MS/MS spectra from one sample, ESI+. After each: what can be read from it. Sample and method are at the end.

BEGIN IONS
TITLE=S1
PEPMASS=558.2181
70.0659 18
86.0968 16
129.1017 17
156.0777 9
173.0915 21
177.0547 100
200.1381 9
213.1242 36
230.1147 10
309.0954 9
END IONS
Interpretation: Fragments with one fitting formula: 173.0915 C7H13N2O3+, 86.0968 C5H12N+. Commonly read as 86.0968 (leucine or isoleucine immonium), though other structures fit. No formula scored well. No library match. Retention time: 3.1 min.

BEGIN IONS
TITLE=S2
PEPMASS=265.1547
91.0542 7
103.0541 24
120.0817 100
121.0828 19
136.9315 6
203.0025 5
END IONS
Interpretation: [M+H]+ of C14H20N2O3; probably Phenylalanylvaline, CC(C)C(NC(=O)C(N)Cc1ccccc1)C(=O)O or a near isomer. Likely class: Carboxylic acids and derivatives. A better scan would help confirm this. (p = 0.74). Retention time: 2.2 min.
Chance of each structure for C14H20N2O3 [M+H]+: Phenylalanylvaline, CC(C)C(NC(=O)C(N)Cc1ccccc1)C(=O)O 0.74; not listed 0.26
Peak assignments: 120.0817 = C8H10N+; 103.0541 = C8H7+; 91.0542 = C7H7+

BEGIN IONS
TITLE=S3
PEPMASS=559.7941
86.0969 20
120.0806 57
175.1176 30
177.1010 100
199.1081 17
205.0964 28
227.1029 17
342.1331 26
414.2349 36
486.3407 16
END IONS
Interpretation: Fragments with one fitting formula: 120.0806 C8H10N+, 86.0969 C5H12N+. Commonly read as 120.0806 (phenylalanine immonium), 86.0969 (leucine or isoleucine immonium), though other structures fit. No formula scored well. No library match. Retention time: 3.6 min.

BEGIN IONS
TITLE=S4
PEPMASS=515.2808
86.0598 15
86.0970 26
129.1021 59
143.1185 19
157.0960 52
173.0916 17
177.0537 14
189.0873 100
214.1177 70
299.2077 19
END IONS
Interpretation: Fragments with one fitting formula: 173.0916 C7H13N2O3+, 143.1185 C7H15N2O+, 129.1021 C6H13N2O+, 86.0970 C5H12N+, 86.0598 C4H8NO+. Commonly read as 86.0970 (leucine or isoleucine immonium), though other structures fit. No formula scored well. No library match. Retention time: 2.8 min.

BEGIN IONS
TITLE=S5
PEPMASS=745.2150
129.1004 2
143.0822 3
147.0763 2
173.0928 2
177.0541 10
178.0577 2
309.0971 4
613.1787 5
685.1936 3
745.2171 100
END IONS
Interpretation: Mass differences fit C2H4O2 to 685.1936. Fragments with one fitting formula: 147.0763 C5H11N2O3+. No formula scored well. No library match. Retention time: 3.0 min.

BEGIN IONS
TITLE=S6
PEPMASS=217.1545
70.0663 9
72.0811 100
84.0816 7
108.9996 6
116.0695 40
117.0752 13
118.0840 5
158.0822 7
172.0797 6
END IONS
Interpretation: Likely formula C10H20N2O3 ([M+H]+, ion C10H21N2O3+). Likely class: Carboxylic acids and derivatives. A better scan would help confirm this. (p = 0.87). Retention time: 0.5 min.
Chance of each structure for C10H20N2O3 [M+H]+: Valylvaline, CC(C)C(N)C(=O)NC(C(=O)O)C(C)C 0.19; 2-(2-aminopentanoylamino)-3-methylbutanoic acid, CCCC(N)C(=O)NC(C(=O)O)C(C)C 0.03; not listed 0.78
Peak assignments: 84.0816 = C5H10N+; 72.0811 = C4H10N+

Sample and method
Species: Acinonyx jubatus
MS platform: maXis
Study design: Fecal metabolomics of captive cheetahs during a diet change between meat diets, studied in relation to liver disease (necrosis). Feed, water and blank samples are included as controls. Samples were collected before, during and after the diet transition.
Sample: health: unhealthy; treatment: original diet (Special Beef); material: feces; method: C18 positive ESI maXis
Dataset: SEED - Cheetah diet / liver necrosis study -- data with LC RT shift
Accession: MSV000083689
